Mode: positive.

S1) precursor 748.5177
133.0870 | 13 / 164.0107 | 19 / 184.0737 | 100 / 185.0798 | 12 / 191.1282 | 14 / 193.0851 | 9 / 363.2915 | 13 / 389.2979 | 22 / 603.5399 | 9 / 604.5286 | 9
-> Best ion formula, uncertain: C43H75NO7P+. This scan alone may not settle the call. (p = 0.57). RT 592 s.
Peak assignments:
  m/z 164.0107 C4H7NO4P+
  m/z 191.1282 C9H19O4+
  m/z 193.0851 C11H13O3+
  m/z 363.2915 C23H39O3+
  m/z 604.5286 C38H70NO4+

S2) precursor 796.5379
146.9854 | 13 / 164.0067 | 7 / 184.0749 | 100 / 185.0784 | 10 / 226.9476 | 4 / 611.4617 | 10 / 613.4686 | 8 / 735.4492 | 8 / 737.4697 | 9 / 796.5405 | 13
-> A weak lead: PC 36:5;O, C44H78NO9P, [M+H]+. This scan alone may not settle the call. (p = 0.62). RT 793 s.
Peak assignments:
  m/z 146.9854 C4H4O4P+
  m/z 611.4617 C32H68O8P+
  m/z 796.5405 precursor

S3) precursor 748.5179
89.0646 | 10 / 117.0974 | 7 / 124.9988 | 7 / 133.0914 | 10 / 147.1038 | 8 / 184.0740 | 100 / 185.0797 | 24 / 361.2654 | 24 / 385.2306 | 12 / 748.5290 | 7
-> Best ion formula, uncertain: C43H75NO7P+. This scan alone may not settle the call. (p = 0.57). RT 544 s.
Peak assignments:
  m/z 124.9988 C2H6O4P+
  m/z 748.5290 precursor

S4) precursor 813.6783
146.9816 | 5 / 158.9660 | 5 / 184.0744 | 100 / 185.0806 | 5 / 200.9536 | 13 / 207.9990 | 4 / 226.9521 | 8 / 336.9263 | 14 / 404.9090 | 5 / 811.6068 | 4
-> Probably SM 42:2;O2, C47H93N2O6P, as [M+H]+. (p = 0.75). RT 795 s.

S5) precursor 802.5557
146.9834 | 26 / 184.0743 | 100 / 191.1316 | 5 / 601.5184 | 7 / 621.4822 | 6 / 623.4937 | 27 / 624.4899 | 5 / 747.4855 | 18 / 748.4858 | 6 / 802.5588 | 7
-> Best ion formula, uncertain: C43H81NO10P+. Likely class: Glycerophospholipids. (p = 0.67). RT 573 s.
Peak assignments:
  m/z 146.9834 C4H4O4P+
  m/z 601.5184 C39H69O4+
  m/z 802.5588 precursor

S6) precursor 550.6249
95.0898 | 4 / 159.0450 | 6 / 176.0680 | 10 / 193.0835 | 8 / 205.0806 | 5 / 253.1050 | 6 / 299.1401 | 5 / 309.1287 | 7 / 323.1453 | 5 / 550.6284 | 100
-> Best ion formula, uncertain: C38H80N+. RT 708 s.

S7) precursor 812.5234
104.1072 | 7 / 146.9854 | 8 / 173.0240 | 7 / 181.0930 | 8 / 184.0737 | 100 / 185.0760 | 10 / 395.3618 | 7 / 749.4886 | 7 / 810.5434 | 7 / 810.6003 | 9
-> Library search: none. Formula: undetermined. RT 630 s.

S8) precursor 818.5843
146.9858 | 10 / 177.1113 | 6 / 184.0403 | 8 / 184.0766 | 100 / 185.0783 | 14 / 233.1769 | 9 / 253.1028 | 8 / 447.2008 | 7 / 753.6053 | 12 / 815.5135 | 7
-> A weak lead: PC 36:2;O2, C44H84NO10P, [M+H]+. (p = 0.58). RT 616 s.
Peak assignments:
  m/z 184.0403 C11H6NO2+
  m/z 233.1769 C12H25O4+
  m/z 253.1028 C20H13+

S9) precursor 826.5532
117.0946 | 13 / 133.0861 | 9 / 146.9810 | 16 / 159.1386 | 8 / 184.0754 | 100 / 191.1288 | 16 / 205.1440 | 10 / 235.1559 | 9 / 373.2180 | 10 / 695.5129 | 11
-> Best ion formula, uncertain: C45H81NO10P+. Likely class: Glycerophospholipids. (p = 0.59). RT 570 s.
Peak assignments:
  m/z 146.9810 C3HNO6+•
  m/z 159.1386 C9H19O2+
  m/z 191.1288 C9H19O4+
  m/z 205.1440 C10H21O4+
  m/z 235.1559 C11H23O5+
  m/z 373.2180 C26H29O2+

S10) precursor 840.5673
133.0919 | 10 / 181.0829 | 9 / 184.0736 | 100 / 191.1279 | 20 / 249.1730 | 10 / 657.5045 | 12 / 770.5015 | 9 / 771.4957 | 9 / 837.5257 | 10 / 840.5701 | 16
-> Best ion formula, uncertain: C46H83NO10P+. (p = 0.82). RT 591 s.
Peak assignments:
  m/z 191.1279 C9H19O4+
  m/z 770.5015 C41H73NO10P+
  m/z 840.5701 precursor

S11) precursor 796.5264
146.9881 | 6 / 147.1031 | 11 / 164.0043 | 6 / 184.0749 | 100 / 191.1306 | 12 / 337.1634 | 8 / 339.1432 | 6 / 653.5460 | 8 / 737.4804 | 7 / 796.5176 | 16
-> Best ion formula, uncertain: C45H76NNaO7P+. Another ion of the same compound would help confirm this. (p = 0.61). RT 593 s.
Peak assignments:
  m/z 191.1306 C12H17NO+•
  m/z 796.5176 precursor

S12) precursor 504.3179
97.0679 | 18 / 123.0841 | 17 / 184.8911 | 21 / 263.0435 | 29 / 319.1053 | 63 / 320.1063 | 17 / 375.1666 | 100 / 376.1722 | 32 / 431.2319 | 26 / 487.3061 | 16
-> Best ion formula, uncertain: C31H42N3O3+. RT 566 s.

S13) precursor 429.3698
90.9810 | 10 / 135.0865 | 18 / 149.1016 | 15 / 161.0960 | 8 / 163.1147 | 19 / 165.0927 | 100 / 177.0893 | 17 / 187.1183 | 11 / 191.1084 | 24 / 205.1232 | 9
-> Composition C29H49O2+; not identified further. Some main peaks are unassigned, so the spectrum may be mixed. RT 637 s.

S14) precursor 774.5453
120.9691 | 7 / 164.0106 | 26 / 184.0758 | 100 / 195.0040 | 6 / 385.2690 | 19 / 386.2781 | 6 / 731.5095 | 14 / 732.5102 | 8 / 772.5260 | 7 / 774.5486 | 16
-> Best ion formula, uncertain: C45H77NO7P+. RT 789 s.
Peak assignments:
  m/z 120.9691 C2H2O4P+
  m/z 164.0106 C4H7NO4P+
  m/z 774.5486 precursor

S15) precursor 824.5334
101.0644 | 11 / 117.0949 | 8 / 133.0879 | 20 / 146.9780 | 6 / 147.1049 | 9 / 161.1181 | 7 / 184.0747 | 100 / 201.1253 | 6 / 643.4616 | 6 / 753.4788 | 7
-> Best ion formula, uncertain: C45H79NO10P+. This scan alone may not settle the call. (p = 0.51). RT 536 s.
Peak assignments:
  m/z 161.1181 C8H17O3+

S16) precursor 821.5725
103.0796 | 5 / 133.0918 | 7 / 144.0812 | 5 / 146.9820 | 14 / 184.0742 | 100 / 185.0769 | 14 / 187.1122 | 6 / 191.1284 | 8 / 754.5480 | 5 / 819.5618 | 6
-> Best ion formula, uncertain: C46H82N2O8P+. Likely class: Glycerophospholipids. (p = 0.75). RT 555 s.
Peak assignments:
  m/z 144.0812 C10H10N+
  m/z 187.1122 C13H15O+
  m/z 191.1284 C9H19O4+

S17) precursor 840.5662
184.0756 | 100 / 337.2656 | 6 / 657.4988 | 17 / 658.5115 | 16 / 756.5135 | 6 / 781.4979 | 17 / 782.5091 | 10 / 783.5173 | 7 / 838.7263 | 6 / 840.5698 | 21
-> Best ion formula, uncertain: C46H83NO10P+. (p = 0.58). RT 792 s.
Peak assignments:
  m/z 756.5135 C41H75NO9P+
  m/z 781.4979 C43H74O10P+
  m/z 783.5173 C43H76O10P+
  m/z 840.5698 precursor

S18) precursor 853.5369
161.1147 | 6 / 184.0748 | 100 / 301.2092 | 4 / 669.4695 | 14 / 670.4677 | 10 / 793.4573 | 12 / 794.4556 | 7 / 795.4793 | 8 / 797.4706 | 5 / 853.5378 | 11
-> Best ion formula, uncertain: C46H79NO11P+. What was isolated is the M+1 isotope of that ion. (p = 0.75). RT 525 s.

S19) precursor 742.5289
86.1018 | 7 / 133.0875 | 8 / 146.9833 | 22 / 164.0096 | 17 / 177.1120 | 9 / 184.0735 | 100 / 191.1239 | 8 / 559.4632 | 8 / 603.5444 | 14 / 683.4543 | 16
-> Best ion formula, uncertain: C41H77NO8P+. RT 575 s.
Peak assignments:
  m/z 146.9833 C4H4O4P+

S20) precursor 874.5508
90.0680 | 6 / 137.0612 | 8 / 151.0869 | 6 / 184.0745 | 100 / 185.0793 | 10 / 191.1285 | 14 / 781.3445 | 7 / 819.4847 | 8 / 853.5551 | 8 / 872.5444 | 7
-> Best ion formula, uncertain: C47H82NNaO10P+. Another ion of the same compound would help confirm this. (p = 0.75). RT 514 s.
Peak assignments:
  m/z 191.1285 C9H19O4+

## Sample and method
Sample origin: Mus musculus
Mass spectrometer: maXis 4G
Material: blood
Extract: methanol-water (7:3)
Treatment: taurocholic acid gavage
Study: Bile acids gavage experiment
